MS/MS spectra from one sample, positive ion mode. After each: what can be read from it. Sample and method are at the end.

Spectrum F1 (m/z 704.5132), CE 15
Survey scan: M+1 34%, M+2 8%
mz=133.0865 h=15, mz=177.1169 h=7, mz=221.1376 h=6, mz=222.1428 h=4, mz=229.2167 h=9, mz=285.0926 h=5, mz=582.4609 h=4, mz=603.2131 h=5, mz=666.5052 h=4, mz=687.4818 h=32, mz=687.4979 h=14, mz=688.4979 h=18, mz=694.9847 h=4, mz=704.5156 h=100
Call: Ion formula C34H74NO13+; adduct and structure open. This scan alone may not settle the call. Retention time: 1.5 min.

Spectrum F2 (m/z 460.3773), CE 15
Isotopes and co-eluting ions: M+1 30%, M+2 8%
mz=105.0705 h=7 assignment=C8H9+, mz=119.0864 h=7 assignment=C9H11+, mz=133.1017 h=14 assignment=C10H13+, mz=147.1167 h=6 assignment=C11H15+, mz=159.1155 h=9, mz=253.1960 h=16 assignment=C19H25+, mz=262.2151 h=10, mz=271.2043 h=17, mz=285.1801 h=6, mz=285.1876 h=9, mz=402.3361 h=100 assignment=C26H44NO2+ loss of C3H6O, mz=403.3390 h=34, mz=404.3462 h=8, mz=460.3771 h=90 assignment=C29H50NO3+ precursor
Call: Tentative composition C29H50NO3+. Likely class: Steroids and steroid derivatives. (p = 0.53). Retention time: 1.6 min.

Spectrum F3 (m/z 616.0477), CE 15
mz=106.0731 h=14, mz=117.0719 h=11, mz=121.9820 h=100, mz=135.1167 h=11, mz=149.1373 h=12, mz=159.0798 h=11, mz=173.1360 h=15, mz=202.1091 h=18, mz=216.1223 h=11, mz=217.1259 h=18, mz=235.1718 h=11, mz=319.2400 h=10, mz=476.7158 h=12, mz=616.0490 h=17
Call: Fragments with one fitting formula: 135.1167 C10H15+. The spectrum may be mixed. Retention time: 1.2 min.

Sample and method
Acquired on: Waters SYNAPT G2-S
